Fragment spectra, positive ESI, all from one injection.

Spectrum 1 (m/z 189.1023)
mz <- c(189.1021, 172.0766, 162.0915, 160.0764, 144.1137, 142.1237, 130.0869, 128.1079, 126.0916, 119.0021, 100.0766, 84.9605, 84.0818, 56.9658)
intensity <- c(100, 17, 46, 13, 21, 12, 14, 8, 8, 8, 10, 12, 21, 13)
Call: Best ion formula, uncertain: C11H13N2O+. It comes off at 0.5 min.

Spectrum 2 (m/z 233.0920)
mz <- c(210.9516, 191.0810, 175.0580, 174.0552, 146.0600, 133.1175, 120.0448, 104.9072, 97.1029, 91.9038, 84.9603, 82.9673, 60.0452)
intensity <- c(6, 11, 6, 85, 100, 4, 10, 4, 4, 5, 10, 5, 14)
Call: Ion C12H13N2O3+, likely [M+H]+ of C12H12N2O3; structure open. Estimated probability 0.81. It comes off at 2.5 min.
Peaks: 60.0452 C2H6NO+ | 120.0448 C7H6NO+ | 146.0600 C9H8NO+ loss of C3H5NO2 | 174.0552 C10H8NO2+ loss of C2H5NO | 191.0810 C10H11N2O2+ loss of C2H2O
Chance of each structure: CC(=O)NC1CC(=O)c2ccccc2NC1=O as [M+H]+ (in silico): 0.16 | CC(=O)NC(=O)Cc1c[nH]c2ccc(O)cc12 as [M+H]+ (in silico): 0.05 | 2-acetamido-4-(2-aminophenyl)-4-oxobutanoic acid, CC(=O)NC(CC(=O)c1ccccc1N)C(=O)O as [M+H-H2O]+: 0.04 | other: 0.75

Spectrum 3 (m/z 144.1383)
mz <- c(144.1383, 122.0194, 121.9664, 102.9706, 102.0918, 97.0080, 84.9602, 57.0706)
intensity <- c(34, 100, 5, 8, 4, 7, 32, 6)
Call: The ion is C8H18NO+. Some main peaks are unassigned, so the spectrum may be mixed. It comes off at 3.6 min.

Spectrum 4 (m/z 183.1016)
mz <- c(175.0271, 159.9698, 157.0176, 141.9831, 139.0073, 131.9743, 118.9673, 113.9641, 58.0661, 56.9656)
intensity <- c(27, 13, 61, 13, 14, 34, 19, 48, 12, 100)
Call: Best ion formula, uncertain: C10H15O3+. Another ion of the same compound would help confirm this. Some main peaks are unassigned, so the spectrum may be mixed. It comes off at 4.4 min.

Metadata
Organism or sample type: Rattus norvegicus
MS platform: Q Exactive
Preparation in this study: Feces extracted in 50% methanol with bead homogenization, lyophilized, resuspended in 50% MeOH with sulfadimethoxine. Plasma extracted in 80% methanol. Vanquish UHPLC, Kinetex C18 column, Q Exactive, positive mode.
Latitude and longitude as deposited: 42.06 N, 87.67 W
Sleep: sleep deprivation
Extract: methanol-water methanol-water (4:1)
Material: blood plasma
Strain: Sprague Dawley
Time: time point 4
Method: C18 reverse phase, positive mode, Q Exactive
Treatment: control diet
Data set: ONR Primary - Stool and Plasma
Keywords: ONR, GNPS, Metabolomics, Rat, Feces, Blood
